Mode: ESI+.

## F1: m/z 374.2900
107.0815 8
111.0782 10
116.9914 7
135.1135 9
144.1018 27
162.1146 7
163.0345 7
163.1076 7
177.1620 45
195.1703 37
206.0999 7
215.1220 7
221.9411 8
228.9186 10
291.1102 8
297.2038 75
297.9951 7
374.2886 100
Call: By mass alone: 144.1018 C7H14NO2+, 135.1135 C5H15N2O2+, 107.0815 C3H11N2O2+. Elutes at 4.1 min.

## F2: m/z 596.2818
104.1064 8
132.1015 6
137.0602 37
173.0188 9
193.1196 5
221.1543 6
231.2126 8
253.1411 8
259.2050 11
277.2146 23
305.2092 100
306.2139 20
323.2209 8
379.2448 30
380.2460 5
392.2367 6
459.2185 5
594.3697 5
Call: By mass alone: 137.0602 C8H9O2+, 104.1064 C5H14NO+. Elutes at 4.9 min.

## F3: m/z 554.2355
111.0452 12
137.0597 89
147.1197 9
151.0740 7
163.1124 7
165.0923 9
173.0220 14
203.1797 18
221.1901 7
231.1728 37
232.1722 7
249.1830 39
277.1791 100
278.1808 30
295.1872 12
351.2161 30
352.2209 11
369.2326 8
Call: By mass alone: 163.1124 C11H15O+. Elutes at 3.9 min.

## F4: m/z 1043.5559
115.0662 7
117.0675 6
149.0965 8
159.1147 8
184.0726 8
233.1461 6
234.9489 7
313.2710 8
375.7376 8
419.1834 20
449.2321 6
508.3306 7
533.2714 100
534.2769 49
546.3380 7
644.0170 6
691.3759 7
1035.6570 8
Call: Assigned ions: 419.1834 C24H28NaO5+, 149.0965 C10H13O+. Best ion formula, uncertain: C54H84NaO18+. Some main peaks are unassigned, so the spectrum may be mixed. Elutes at 5.5 min.

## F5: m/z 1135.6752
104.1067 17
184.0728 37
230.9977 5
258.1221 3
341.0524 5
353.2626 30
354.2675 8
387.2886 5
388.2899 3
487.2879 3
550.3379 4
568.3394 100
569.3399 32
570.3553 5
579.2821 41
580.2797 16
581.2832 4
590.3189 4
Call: Composition C60H101N2O14P2+; not identified further. Another ion of the same compound would help confirm this. Some main peaks are unassigned, so the spectrum may be mixed. Elutes at 5.9 min.

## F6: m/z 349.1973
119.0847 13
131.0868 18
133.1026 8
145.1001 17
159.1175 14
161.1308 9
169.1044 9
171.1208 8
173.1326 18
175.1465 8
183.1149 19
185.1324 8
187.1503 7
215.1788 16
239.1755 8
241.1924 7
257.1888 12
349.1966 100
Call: Peaks explained: 215.1788 C16H23+, 173.1326 C13H17+, 131.0868 C7H12FO+. Best ion formula, uncertain: C21H27F2O2+. Elutes at 5.6 min.

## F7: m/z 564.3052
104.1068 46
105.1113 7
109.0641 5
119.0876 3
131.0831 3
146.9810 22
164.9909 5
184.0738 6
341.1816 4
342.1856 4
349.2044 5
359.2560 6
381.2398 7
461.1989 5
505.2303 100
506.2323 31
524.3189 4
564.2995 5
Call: Losses from the precursor: C3H9N to 505.2303. By mass alone: 104.1068 C5H14NO+. Often a marker: 104.1068 (choline); isomers are possible. Elutes at 5.6 min.

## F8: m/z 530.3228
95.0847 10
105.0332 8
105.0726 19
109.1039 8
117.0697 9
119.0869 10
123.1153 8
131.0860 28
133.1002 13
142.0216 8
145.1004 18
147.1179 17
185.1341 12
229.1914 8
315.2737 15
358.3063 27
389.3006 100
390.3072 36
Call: Peaks explained: 147.1179 C11H15+, 145.1004 C11H13+, 131.0860 C10H11+. Best ion formula, uncertain: C27H49NO7P+. Elutes at 6.2 min.

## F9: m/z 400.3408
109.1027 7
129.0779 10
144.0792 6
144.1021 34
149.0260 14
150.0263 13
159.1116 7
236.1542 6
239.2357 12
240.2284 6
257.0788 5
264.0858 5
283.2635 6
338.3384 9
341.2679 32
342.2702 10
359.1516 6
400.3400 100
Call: Losses from the precursor: C3H9N to 341.2679. By mass alone: 144.1021 C7H14NO2+. Elutes at 6.4 min.

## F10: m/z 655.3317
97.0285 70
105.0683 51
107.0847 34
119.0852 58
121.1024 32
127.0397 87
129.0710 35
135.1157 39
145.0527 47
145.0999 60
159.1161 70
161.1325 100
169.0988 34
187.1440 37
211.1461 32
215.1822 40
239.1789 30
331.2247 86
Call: Losses from the precursor: C12H20O10 to 331.2247. By mass alone: 161.1325 C12H17+, 127.0397 C6H7O3+, 97.0285 C5H5O2+. Elutes at 5.1 min.

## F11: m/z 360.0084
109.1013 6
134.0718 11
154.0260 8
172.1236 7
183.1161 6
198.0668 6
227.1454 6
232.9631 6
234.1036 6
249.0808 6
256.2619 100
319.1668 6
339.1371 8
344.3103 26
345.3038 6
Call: Peaks explained: 198.0668 C11H8N3O+, 154.0260 C8H5NNaO+, 134.0718 C7H8N3+. Best ion formula, uncertain: C13H11N3NaO4S2+. Some main peaks are unassigned, so the spectrum may be mixed. Elutes at 5.0 min.

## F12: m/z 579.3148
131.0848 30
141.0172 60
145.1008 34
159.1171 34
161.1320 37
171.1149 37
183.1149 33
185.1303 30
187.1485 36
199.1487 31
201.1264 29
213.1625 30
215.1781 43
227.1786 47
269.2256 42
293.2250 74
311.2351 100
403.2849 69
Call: By mass alone: 161.1320 C12H17+, 159.1171 C12H15+, 145.1008 C11H13+. Elutes at 6.2 min.

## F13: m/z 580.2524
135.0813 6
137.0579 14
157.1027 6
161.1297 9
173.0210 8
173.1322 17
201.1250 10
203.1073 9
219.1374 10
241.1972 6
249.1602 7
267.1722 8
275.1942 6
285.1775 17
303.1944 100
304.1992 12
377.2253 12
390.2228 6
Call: By mass alone: 173.1322 C13H17+. Elutes at 4.3 min.

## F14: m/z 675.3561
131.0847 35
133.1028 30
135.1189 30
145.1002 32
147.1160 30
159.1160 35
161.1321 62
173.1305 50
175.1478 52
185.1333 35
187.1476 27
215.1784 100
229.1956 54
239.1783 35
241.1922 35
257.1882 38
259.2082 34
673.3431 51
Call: By mass alone: 161.1321 C12H17+. Elutes at 5.2 min.

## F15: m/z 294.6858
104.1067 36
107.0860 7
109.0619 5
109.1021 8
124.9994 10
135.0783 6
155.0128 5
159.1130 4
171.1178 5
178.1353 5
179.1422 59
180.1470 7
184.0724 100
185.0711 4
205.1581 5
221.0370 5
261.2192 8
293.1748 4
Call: No annotation. Elutes at 5.4 min.

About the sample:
Source given for the study: Coral
Acquired on: Q Exactive
Material: whole coral
Dataset: Coral Organelles
